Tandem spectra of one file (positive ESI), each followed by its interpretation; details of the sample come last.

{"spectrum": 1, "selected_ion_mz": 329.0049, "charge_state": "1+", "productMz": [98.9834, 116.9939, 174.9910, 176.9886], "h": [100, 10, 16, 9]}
Tentative composition C9H19Cl3O4P+. The selected precursor is its M+2 isotope peak. Retention 1.8 min.

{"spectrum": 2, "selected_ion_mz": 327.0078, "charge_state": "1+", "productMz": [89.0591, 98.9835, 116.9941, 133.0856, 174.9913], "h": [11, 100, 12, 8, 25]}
Tentative composition C9H19Cl3O4P+. Class: Organic phosphoric acids and derivatives. This scan alone may not settle the call. Retention 2.0 min.
Structure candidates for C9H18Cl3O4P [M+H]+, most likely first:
  0.28 Tris(1-chloro-2-propyl)phosphate, CC(CCl)OP(=O)(OC(C)CCl)OC(C)CCl
  0.03 Tris(2-chloropropyl) phosphate, CC(Cl)COP(=O)(OCC(C)Cl)OCC(C)Cl
  0.69 other

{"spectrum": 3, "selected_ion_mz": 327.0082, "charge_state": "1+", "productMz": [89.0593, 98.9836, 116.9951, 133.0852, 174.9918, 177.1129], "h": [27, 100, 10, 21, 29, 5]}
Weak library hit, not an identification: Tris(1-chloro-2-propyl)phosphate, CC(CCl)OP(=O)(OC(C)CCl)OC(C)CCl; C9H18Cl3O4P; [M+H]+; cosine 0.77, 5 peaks. No formula scored well. Small ions: 89.0593 C4H9O2+. Commonly read as 89.0593 (polyethylene glycol unit), though other structures fit. Retention 2.8 min.

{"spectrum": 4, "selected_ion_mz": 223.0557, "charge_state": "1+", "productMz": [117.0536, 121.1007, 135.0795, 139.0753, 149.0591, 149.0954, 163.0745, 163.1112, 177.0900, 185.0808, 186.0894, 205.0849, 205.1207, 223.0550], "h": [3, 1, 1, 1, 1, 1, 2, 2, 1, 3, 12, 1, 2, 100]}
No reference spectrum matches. No formula scored well. Small ions: 139.0753 C8H11O2+, 117.0536 C5H9O3+. Retention 4.2 min.

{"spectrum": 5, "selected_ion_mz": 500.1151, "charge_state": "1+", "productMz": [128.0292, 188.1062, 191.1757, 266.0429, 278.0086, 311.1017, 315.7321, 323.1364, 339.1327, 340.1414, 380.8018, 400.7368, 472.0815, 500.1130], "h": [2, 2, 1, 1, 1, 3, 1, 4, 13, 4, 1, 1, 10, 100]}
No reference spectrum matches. No formula scored well. Losses from the precursor: C2H4 to 472.0815. Retention 4.2 min.

{"spectrum": 6, "selected_ion_mz": 304.1178, "charge_state": "1+", "productMz": [65.0240, 104.9920, 150.9488, 152.9330, 182.1174, 216.1017, 224.8052, 244.0978, 246.9000, 258.1113, 267.1018, 267.1261, 272.3292, 304.1173], "h": [6, 6, 6, 6, 14, 11, 6, 6, 5, 60, 6, 6, 6, 100], "ion": ["CH5O3+", "", "", "", "", "C13H14NO2+ (loss of C3H4O3)", "", "", "", "C15H16NO3+ (loss of CH2O2)", "", "", "", "C16H18NO5+ (precursor)"]}
Tentative composition C16H18NO5+. Retention 6.1 min.

{"spectrum": 7, "selected_ion_mz": 625.5512, "charge_state": "1+", "productMz": [70.0647, 115.0860, 116.0700, 133.0965, 141.0652, 333.2894, 347.3040, 351.2988, 357.3099, 365.3148, 366.2986, 383.3254, 401.3359], "h": [17, 100, 6, 5, 4, 4, 10, 10, 8, 40, 23, 31, 7], "ion": ["C4H8N+", "C5H11N2O+", "C5H10NO2+", "C5H13N2O2+", "C6H9N2O2+", "C21H37N2O+", "", "C21H39N2O2+", "C20H41N2O3+", "C22H41N2O2+", "C22H40NO3+", "C22H43N2O3+", "C22H45N2O4+"]}
Likely formula C37H72N2O5 ([M+H]+, ion C37H73N2O5+). Class: Carboxylic acids and derivatives. Retention 10.2 min.
Structure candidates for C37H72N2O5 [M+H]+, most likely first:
  0.14 Ornithine-containing lipid, CC(C)CCCCCCCCCCCC(=O)OC(CCCCCCCCCCCC(C)C)CC(=O)NC(CCCN)C(=O)O
  0.04 CCCCCCCCCCCCCCCC(=O)OC(CCCCCCCC)CCCCCCC(=O)NC(CCCN)C(=O)O
  0.82 other

{"spectrum": 8, "selected_ion_mz": 639.5674, "charge_state": "1+", "productMz": [70.0646, 85.1004, 89.0590, 115.0860, 130.0858, 173.0913, 347.3047, 365.3145, 371.3256, 379.3301, 380.3140, 383.3251, 397.3413, 415.3503], "h": [21, 11, 13, 100, 20, 13, 16, 47, 20, 31, 46, 22, 57, 17], "ion": ["C4H8N+", "C6H13+", "", "C5H11N2O+", "C6H12NO2+", "C7H13N2O3+", "C22H39N2O+", "C22H41N2O2+", "C21H43N2O3+", "C23H43N2O2+", "C23H42NO3+", "C22H43N2O3+", "C23H45N2O3+", "C23H47N2O4+"]}
[M+H]+ of C38H74N2O5; a weak lead is 5-amino-2-(7-icosanoyloxytridecanoylamino)pentanoic acid, CCCCCCCCCCCCCCCCCCCC(=O)OC(CCCCCC)CCCCCC(=O)NC(CCCN)C(=O)O or something close to it. Class: Carboxylic acids and derivatives. Retention 10.2 min.

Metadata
Mass spectrometer: LTQ Orbitrap Elite
Study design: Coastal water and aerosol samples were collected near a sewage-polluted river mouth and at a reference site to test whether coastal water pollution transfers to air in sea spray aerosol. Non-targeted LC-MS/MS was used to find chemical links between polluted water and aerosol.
Run type: pooled QC
Data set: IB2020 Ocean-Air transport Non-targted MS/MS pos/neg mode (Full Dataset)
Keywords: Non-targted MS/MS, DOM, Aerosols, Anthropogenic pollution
